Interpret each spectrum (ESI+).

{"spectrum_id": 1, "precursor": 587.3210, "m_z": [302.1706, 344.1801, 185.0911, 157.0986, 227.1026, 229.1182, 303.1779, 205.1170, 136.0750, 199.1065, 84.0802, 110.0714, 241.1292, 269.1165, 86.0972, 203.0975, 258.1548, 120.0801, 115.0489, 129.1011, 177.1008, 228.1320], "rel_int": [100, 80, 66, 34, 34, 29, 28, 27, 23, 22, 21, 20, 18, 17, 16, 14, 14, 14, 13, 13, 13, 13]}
Ion formula probably C29H43N6O7+. This scan alone may not settle the call. Estimated probability 0.58. Elutes at 159 s.
Assigned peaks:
  84.0802 = C5H10N+
  86.0972 = C5H12N+
  110.0714 = C5H8N3+
  120.0801 = C8H10N+
  136.0750 = C8H10NO+
  177.1008 = C8H11N5+•
  185.0911 = C8H13N2O3+
  228.1320 = C8H16N6O2+•
  229.1182 = C10H17N2O4+
  258.1548 = C10H20N5O3+
  269.1165 = C17H17O3+
  302.1706 = C13H24N3O5+
  303.1779 = C11H23N6O4+

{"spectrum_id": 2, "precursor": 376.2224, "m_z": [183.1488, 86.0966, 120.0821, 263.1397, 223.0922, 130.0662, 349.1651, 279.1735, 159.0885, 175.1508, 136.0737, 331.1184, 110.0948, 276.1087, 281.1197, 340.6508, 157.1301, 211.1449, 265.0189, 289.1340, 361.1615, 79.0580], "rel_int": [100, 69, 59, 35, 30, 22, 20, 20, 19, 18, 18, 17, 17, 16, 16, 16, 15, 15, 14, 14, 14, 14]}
Ion formula probably C20H30N3O4+. Elutes at 160 s.

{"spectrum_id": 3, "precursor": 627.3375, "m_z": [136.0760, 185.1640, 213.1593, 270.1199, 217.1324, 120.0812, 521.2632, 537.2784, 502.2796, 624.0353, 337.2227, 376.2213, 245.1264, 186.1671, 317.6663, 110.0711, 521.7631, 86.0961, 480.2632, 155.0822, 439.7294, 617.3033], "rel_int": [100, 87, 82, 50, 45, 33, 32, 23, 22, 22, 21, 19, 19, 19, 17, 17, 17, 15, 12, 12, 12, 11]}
Small ions: 136.0760 C8H10NO+, 120.0812 C8H10N+, 86.0961 C5H12N+. No confident formula. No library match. Elutes at 162 s.

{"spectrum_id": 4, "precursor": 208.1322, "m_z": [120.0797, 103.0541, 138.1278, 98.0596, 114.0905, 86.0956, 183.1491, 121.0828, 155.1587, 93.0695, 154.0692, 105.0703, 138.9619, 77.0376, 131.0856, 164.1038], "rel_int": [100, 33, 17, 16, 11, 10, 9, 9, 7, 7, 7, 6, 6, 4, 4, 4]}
Composition C12H18NO2+; not identified further. Elutes at 162 s.

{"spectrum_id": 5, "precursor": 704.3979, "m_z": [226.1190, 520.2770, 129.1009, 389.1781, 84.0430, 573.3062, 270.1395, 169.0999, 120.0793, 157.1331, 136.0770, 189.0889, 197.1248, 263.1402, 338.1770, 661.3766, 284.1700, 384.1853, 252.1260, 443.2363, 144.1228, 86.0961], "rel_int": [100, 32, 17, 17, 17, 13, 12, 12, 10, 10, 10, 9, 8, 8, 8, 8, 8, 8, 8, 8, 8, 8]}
Ion formula probably C34H54N7O9+. Estimated probability 0.79. Elutes at 162 s.
Chance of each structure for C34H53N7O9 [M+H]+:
  CC(C)CC(NC(=O)C(Cc1ccc(O)cc1)NC(=O)C(CCC(N)=O)NC(=O)C1CCCN1C(=O)C(CC(C)C)NC(=O)C(C)N)C(=O)O (0.21)
  none of these (0.79)
Assigned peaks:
  86.0961 = C5H12N+
  157.1331 = C8H17N2O+
  189.0889 = C8H9N6+
  197.1248 = C5H17N4O4+
  226.1190 = C10H16N3O3+
  263.1402 = C14H19N2O3+
  270.1395 = C7H20N5O6+
  389.1781 = C14H25N6O7+
  443.2363 = C21H35N2O8+
  520.2770 = C25H38N5O7+ (C9H16N2O2 lost)

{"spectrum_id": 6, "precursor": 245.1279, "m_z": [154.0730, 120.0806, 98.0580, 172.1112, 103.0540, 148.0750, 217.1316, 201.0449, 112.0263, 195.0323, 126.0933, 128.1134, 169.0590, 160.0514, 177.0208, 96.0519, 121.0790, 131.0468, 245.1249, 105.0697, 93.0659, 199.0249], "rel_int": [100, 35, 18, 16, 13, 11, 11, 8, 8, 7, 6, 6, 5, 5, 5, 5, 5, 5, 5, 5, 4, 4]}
Likely formula C14H16N2O2 ([M+H]+, ion C14H17N2O2+). Class: Carboxylic acids and derivatives. Estimated probability 0.84. Elutes at 164 s.
Chance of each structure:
  cyclo(L-Phe-D-Pro), O=C1NC(Cc2ccccc2)C(=O)N2CCCC12 as [M+H]+ (0.28)
  Prolylyphenylalanine, O=C(O)C(Cc1ccccc1)NC(=O)C1CCCN1 as [M+H-H2O]+ (0.06)
  none of these (0.66)
Assigned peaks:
  93.0659 = C2H9N2O2+ (C12H8 lost)
  103.0540 = C8H7+ (C6H10N2O2 lost)
  105.0697 = C8H9+ (C6H8N2O2 lost)
  120.0806 = C8H10N+ (C6H7NO2 lost)
  148.0750 = C9H10NO+ (C5H7NO lost)
  154.0730 = C7H10N2O2+•
  172.1112 = C12H14N+ (C2H3NO2 lost)

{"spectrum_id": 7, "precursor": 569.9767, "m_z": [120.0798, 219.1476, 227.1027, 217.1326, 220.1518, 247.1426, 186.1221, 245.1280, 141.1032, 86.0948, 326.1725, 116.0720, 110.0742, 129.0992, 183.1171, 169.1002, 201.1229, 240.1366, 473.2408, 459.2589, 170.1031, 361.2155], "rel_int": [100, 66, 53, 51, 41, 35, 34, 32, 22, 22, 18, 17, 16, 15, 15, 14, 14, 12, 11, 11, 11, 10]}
Small ions: 170.1031 C6H12N5O+. No confident formula. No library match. Elutes at 164 s.

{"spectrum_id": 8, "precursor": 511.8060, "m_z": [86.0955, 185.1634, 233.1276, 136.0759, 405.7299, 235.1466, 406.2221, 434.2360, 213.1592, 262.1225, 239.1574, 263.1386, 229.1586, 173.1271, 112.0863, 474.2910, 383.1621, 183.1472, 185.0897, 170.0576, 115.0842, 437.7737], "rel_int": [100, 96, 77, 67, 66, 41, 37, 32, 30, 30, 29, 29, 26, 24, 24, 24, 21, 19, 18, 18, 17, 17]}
Small ions: 136.0759 C8H10NO+, 112.0863 C5H10N3+, 86.0955 C5H12N+. No confident formula. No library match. Elutes at 165 s.

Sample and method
Source: Cutibacterium acnes
Mass spectrometer: maXis
This injection: strain: Propionibacterium acnes HL059PA1; time: 72 h anaerobic incubation; extract: methanol; medium: fecal culture medium with bile salts; material: bacterial culture; method: polar C18 reverse phase, positive ESI, maXis Q-ToF
Dataset: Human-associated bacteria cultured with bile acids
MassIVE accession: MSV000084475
